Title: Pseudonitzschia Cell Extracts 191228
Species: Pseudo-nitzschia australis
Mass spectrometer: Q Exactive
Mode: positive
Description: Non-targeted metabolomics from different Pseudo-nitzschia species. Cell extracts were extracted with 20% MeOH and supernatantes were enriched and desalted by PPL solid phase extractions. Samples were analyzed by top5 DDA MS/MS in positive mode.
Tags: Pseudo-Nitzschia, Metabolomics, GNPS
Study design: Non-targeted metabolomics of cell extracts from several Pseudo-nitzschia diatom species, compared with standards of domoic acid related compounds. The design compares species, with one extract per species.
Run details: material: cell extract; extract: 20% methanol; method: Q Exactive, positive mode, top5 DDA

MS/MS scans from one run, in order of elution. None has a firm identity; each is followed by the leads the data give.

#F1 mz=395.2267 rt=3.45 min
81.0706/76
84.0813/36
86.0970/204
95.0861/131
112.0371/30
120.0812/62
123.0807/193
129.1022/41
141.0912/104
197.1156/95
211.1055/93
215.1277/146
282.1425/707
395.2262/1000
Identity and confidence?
Fragment formulas: 282.1425 C11H21N3NaO4+, 197.1156 C9H18NaO3+, 141.0912 C8H13O2+, 123.0807 C8H11O+, 95.0861 C7H11+, 86.0970 C5H12N+. Ion formula probably C17H32N4NaO5+.

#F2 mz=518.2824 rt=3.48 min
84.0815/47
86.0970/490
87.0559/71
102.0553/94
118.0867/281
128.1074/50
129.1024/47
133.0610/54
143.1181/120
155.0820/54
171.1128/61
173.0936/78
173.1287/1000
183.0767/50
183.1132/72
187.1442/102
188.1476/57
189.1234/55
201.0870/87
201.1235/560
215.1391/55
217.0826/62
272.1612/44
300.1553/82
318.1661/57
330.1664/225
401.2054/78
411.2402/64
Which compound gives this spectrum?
Fragment formulas: 201.1235 C9H17N2O3+, 173.1287 C8H17N2O2+, 118.0867 C5H12NO2+, 86.0970 C5H12N+. Ion formula probably C22H40N5O9+.

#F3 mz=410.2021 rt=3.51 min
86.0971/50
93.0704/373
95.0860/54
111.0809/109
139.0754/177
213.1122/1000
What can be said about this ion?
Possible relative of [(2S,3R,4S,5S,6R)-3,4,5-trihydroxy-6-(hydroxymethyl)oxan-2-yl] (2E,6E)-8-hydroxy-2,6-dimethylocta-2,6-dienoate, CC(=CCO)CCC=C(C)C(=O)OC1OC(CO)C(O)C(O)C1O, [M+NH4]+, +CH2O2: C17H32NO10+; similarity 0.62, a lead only. Candidate ion formulas, none certain: C17H32NO10+, score 0.87. If right, neutral C17H28O10, [M+NH4]+. If C17H32NO10+: fragments: 213.1122 C11H17O4+, 139.0754 C8H11O2+, 93.0704 C7H9+.
